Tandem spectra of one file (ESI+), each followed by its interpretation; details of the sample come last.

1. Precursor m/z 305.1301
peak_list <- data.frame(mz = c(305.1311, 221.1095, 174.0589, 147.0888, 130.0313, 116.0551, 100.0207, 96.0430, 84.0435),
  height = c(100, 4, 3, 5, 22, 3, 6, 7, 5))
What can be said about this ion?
Likely formula C16H20N2O2S ([M+H]+, ion C16H21N2O2S+). A better scan would help confirm this. It comes off at 267 s.
Peak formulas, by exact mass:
  84.0435 C4H6NO+
  96.0430 C5H6NO+
  100.0207 C4H6NS+
  130.0313 C5H8NOS+
  221.1095 C12H17N2S+
  305.1311 precursor

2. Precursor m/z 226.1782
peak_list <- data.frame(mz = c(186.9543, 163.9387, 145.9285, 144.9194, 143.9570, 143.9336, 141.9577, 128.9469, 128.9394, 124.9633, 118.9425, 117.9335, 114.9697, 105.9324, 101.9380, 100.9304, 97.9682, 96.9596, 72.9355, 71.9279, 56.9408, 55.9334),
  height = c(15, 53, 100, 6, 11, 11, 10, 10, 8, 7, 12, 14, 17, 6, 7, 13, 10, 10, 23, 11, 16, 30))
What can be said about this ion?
Likely inorganic or metal-containing ion. It comes off at 361 s.

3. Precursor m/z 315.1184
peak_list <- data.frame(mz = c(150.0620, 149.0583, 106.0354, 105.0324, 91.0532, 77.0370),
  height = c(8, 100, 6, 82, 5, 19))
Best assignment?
[M+H]+ of C18H18O5; probably Diethylene glycol dibenzoate, O=C(OCCOCCOC(=O)c1ccccc1)c1ccccc1 or a near isomer. It comes off at 645 s.
Peak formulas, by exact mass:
  77.0370 C6H5+
  91.0532 C7H7+
  105.0324 C7H5O+
  149.0583 C9H9O2+
Candidates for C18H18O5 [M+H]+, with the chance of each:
  Diethylene glycol dibenzoate, O=C(OCCOCCOC(=O)c1ccccc1)c1ccccc1: 49%
  other: 51%

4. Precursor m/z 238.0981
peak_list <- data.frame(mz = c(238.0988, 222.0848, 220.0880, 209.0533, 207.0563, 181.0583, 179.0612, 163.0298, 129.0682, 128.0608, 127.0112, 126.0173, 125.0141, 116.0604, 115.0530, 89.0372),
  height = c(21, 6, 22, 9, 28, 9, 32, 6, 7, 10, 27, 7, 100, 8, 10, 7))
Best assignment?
[M+H]+ of C13H16ClNO; probably Ketamine, CNC1(c2ccccc2Cl)CCCCC1=O or a near isomer. Likely class: Benzene and substituted derivatives. It comes off at 244 s.
Peak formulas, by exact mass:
  89.0372 C7H5+
  115.0530 C9H7+
  125.0141 C7H6Cl+
  128.0608 C10H8+•
  129.0682 C10H9+
  163.0298 C10H8Cl+
  179.0612 C11H12Cl+
  207.0563 C12H12ClO+
  220.0880 C13H15ClN+
  238.0988 precursor
Candidates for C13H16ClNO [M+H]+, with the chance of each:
  Ketamine, CNC1(c2ccccc2Cl)CCCCC1=O: 41%
  1-(2-chlorophenyl)-2-methyliminocyclohexan-1-ol, CN=C1CCCCC1(O)c1ccccc1Cl: 16%
  2-(2-chlorophenyl)-3-(methylamino)cyclohexan-1-one, CNC1CCCC(=O)C1c1ccccc1Cl: 4%
  other: 39%

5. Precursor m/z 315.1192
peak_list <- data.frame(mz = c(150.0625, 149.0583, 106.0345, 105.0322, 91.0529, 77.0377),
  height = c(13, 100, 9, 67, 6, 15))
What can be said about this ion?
[M+H]+ of C18H18O5; probably Diethylene glycol dibenzoate, O=C(OCCOCCOC(=O)c1ccccc1)c1ccccc1 or a near isomer. It comes off at 651 s.
Peak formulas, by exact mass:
  77.0377 C6H5+
  91.0529 C7H7+
  105.0322 C7H5O+
  149.0583 C9H9O2+
Candidates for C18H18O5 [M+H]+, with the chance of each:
  Diethylene glycol dibenzoate, O=C(OCCOCCOC(=O)c1ccccc1)c1ccccc1: 49%
  other: 51%

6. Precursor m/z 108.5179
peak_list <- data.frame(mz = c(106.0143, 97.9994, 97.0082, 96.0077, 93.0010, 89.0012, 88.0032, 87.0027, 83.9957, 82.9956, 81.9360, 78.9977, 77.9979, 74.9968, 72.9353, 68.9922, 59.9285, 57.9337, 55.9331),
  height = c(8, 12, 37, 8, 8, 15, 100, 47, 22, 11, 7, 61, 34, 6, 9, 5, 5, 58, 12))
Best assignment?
Likely inorganic or metal-containing ion. A better scan would help confirm this. It comes off at 374 s.

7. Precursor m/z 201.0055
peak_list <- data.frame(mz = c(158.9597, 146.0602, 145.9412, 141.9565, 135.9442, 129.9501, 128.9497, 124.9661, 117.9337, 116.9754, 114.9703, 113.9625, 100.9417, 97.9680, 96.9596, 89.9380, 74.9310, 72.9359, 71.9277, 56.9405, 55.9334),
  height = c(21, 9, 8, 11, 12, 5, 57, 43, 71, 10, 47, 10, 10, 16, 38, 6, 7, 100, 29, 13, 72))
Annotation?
Likely inorganic or metal-containing ion. It comes off at 174 s.

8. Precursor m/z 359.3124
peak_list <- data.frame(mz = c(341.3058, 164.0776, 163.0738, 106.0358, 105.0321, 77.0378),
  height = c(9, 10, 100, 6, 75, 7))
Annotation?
The ion is C21H43O4+. It comes off at 651 s.

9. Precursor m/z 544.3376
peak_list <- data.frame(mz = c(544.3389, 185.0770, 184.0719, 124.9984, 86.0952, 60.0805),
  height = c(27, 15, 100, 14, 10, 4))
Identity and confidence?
A weak lead: LPC 20:4, C28H50NO7P, [M+H]+. It comes off at 495 s.
Peak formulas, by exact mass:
  60.0805 C3H10N+
  86.0952 C5H12N+
  124.9984 C2H6O4P+
  184.0719 C5H15NO4P+
  544.3389 precursor

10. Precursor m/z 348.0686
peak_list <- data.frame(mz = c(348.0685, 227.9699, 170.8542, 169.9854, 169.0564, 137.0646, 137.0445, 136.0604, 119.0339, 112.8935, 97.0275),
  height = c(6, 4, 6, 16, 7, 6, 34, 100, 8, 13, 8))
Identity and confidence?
[M+H]+ of C10H14N5O7P, probably adenosine 5'-monophosphate, Nc1ncnc2c1ncn2C1OC(COP(=O)(O)O)C(O)C1O. Likely class: Purine nucleotides. It comes off at 43 s.
Peak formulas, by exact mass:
  97.0275 C5H5O2+
  119.0339 C5H3N4+
  136.0604 C5H6N5+ protonated adenine
  137.0445 C5H5N4O+
  348.0685 precursor
Candidates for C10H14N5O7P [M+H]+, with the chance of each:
  adenosine 5'-monophosphate, Nc1ncnc2c1ncn2C1OC(COP(=O)(O)O)C(O)C1O: 72%
  2'-Adenylic acid, Nc1ncnc2c1ncn2C1OC(CO)C(O)C1OP(=O)(O)O: 5%
  3'-AMP, Nc1ncnc2c1ncn2C1OC(CO)C(OP(=O)(O)O)C1O: 4%
  7-(5-O-phosphono-ribofuranosyl)-7H-purin-2-amine, N=c1nc2ncn(C3OC(COP(=O)(O)O)C(O)C3O)c2c[nH]1: 3%
  other: 16%

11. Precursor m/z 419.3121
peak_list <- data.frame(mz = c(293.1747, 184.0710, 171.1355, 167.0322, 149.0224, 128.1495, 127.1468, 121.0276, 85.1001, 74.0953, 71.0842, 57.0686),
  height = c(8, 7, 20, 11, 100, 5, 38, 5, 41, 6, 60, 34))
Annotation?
[M+H]+ of C26H42O4; probably Diisononyl phthalate, CC(C)CCCCCCOC(=O)c1ccccc1C(=O)OCCCCCCC(C)C or a near isomer. Likely class: Benzene and substituted derivatives. It comes off at 681 s.
Peak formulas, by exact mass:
  57.0686 C4H9+
  71.0842 C5H11+
  85.1001 C6H13+
  121.0276 C7H5O2+
  127.1468 C9H19+
  149.0224 C8H5O3+
  167.0322 C8H7O4+
  171.1355 C10H19O2+
Candidates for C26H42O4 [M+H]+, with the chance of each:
  Diisononyl phthalate, CC(C)CCCCCCOC(=O)c1ccccc1C(=O)OCCCCCCC(C)C: 73%
  Bis(3,5,5-trimethylhexyl) phthalate, CC(CCOC(=O)c1ccccc1C(=O)OCCC(C)CC(C)(C)C)CC(C)(C)C: 8%
  other: 19%

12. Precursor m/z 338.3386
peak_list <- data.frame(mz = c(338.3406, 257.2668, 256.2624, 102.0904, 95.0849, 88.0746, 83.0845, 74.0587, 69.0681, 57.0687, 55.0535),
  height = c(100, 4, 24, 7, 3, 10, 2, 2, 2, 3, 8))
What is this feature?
[M+H]+ of C22H43NO; probably N-cyclohexylhexadecanamide, CCCCCCCCCCCCCCCC(=O)NC1CCCCC1 or a near isomer. It comes off at 661 s.
Peak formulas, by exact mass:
  55.0535 C4H7+
  57.0687 C4H9+
  74.0587 C3H8NO+
  83.0845 C6H11+
  88.0746 C4H10NO+
  95.0849 C7H11+
  102.0904 C5H12NO+
  256.2624 C16H34NO+
  338.3406 precursor
Candidates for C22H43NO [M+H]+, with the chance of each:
  N-cyclohexylhexadecanamide, CCCCCCCCCCCCCCCC(=O)NC1CCCCC1: 72%
  other: 28%

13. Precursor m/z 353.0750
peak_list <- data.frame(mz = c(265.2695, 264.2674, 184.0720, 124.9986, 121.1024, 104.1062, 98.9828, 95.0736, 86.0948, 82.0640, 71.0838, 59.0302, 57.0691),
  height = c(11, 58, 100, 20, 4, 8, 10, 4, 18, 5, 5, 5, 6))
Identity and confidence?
No annotation. It comes off at 648 s.

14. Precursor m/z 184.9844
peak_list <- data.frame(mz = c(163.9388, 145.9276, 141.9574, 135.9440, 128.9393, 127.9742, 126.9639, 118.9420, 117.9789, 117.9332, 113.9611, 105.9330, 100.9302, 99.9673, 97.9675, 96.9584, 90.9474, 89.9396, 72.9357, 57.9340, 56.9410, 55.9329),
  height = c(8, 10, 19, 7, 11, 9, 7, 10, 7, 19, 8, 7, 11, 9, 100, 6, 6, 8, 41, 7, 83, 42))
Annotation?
Likely inorganic or metal-containing ion. It comes off at 124 s.

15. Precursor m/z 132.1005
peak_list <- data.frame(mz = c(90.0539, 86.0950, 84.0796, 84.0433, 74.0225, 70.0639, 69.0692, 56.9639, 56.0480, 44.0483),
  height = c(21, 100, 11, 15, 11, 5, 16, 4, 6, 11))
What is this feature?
Tentatively Leucine, CC(C)CC(N)C(=O)O or a related isomer (C6H13NO2, [M+H]+). Likely class: Carboxylic acids and derivatives. It comes off at 52 s.
Peak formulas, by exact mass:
  44.0483 C2H6N+
  56.0480 C3H6N+
  69.0692 C5H9+
  70.0639 C4H8N+
  74.0225 C2H4NO2+
  84.0433 C4H6NO+
  84.0796 C5H10N+
  86.0950 C5H12N+
  90.0539 C3H8NO2+
Candidates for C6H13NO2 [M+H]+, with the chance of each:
  Leucine, CC(C)CC(N)C(=O)O: 63%
  Isoleucine, CCC(C)C(N)C(=O)O: 5%
  other: 32%

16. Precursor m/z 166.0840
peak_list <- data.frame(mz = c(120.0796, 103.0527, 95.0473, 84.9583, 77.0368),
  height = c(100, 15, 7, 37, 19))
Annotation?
[M+H]+ of C9H11NO2, probably Phenylalanine, NC(Cc1ccccc1)C(=O)O. It comes off at 75 s.
Peak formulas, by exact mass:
  103.0527 C8H7+
  120.0796 C8H10N+ phenylalanine immonium
Candidates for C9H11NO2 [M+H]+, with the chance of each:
  Phenylalanine, NC(Cc1ccccc1)C(=O)O: 85%
  other: 15%

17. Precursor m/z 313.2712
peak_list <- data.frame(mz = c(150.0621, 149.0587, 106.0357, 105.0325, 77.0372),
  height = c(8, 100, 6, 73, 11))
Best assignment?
Ion formula probably C19H37O3+. Another ion of the same compound would help confirm this. It comes off at 608 s.

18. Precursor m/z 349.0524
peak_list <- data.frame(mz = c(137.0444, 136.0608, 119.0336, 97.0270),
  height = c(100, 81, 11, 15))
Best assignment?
[M+H]+ of C10H13N4O8P; best candidate, uncertain: Inosine-5'-monophosphate, O=c1nc[nH]c2c1ncn2C1OC(COP(=O)(O)O)C(O)C1O. Likely class: Purine nucleotides. It comes off at 62 s.
Peak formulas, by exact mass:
  97.0270 C5H5O2+
  137.0444 C5H5N4O+
Candidates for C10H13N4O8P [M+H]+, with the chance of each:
  Inosine-5'-monophosphate, O=c1nc[nH]c2c1ncn2C1OC(COP(=O)(O)O)C(O)C1O: 67%
  other: 33%

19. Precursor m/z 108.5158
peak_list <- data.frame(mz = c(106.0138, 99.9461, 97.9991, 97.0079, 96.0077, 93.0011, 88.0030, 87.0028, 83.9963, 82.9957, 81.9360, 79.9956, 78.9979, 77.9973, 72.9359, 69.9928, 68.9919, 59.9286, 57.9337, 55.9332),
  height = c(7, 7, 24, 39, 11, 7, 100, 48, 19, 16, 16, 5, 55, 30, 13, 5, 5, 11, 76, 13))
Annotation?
Likely inorganic or metal-containing ion. A better scan would help confirm this. It comes off at 377 s.

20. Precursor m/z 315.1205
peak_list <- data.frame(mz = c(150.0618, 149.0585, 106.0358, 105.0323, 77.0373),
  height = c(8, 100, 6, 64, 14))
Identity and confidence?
[M+H]+ of C18H18O5; probably Diethylene glycol dibenzoate, O=C(OCCOCCOC(=O)c1ccccc1)c1ccccc1 or a near isomer. It comes off at 459 s.
Peak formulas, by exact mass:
  77.0373 C6H5+
  105.0323 C7H5O+
  149.0585 C9H9O2+
Candidates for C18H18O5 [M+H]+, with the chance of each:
  Diethylene glycol dibenzoate, O=C(OCCOCCOC(=O)c1ccccc1)c1ccccc1: 42%
  other: 58%

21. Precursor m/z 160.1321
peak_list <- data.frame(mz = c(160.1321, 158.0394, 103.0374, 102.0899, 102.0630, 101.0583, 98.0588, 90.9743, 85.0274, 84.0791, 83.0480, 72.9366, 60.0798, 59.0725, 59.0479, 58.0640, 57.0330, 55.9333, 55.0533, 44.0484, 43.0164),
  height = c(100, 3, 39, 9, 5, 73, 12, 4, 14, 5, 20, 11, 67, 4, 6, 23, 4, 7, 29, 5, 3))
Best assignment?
[M]+ of C8H18NO2; best candidate, uncertain: (2-hydroxy-4-oxopentyl)-trimethylazanium, CC(=O)CC(O)C[N+](C)(C)C. Likely class: Organonitrogen compounds. It comes off at 33 s.
Peak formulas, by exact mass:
  44.0484 C2H6N+
  55.0533 C4H7+
  57.0330 C3H5O+
  58.0640 C3H8N+
  59.0479 C3H7O+
  60.0798 C3H10N+
  83.0480 C5H7O+
  84.0791 C5H10N+
  85.0274 C4H5O2+
  98.0588 C5H8NO+
  101.0583 C5H9O2+
  102.0899 C5H12NO+
  160.1321 precursor
Candidates, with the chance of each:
  (2-hydroxy-4-oxopentyl)-trimethylazanium, CC(=O)CC(O)C[N+](C)(C)C as [M]+: 55%
  4-aminovaleric acid betaine, CC(CCC(=O)[O-])[N+](C)(C)C as [M+H]+: 4%
  other: 41%

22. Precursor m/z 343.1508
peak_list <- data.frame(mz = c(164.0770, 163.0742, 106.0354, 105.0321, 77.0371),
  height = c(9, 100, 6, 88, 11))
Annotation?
[M+H]+ of C20H22O5; probably Di(propylene glycol) dibenzoate, CC(COCC(C)OC(=O)c1ccccc1)OC(=O)c1ccccc1 or a near isomer. Likely class: Benzene and substituted derivatives. It comes off at 512 s.
Peak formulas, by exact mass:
  77.0371 C6H5+
  105.0321 C7H5O+
  163.0742 C10H11O2+
Candidates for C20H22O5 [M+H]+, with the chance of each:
  Di(propylene glycol) dibenzoate, CC(COCC(C)OC(=O)c1ccccc1)OC(=O)c1ccccc1: 30%
  2-(2-benzoyloxypropoxy)propyl benzoate, CC(COC(=O)c1ccccc1)OCC(C)OC(=O)c1ccccc1: 11%
  3-(3-benzoyloxypropoxy)propyl benzoate, O=C(OCCCOCCCOC(=O)c1ccccc1)c1ccccc1: 10%
  2-(1-benzoyloxypropan-2-yloxy)propyl benzoate, CC(COC(=O)c1ccccc1)OC(C)COC(=O)c1ccccc1: 9%
  other: 40%

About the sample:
Sample origin: Mus musculus
Instrument: impact II
Preparation in this study: 10 mg tissue extracted with acetonitrile:methanol:water 2:2:1, dried, resuspended in acetonitrile-water 1:1; RP C18 UHPLC (BEH C18) on Bruker Impact II QTOF, positive mode.
Method: reversed-phase C18, positive mode, Impact II QTOF
Material: erythrocytes
Title: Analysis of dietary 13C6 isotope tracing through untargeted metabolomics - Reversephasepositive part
Tags: Kidney
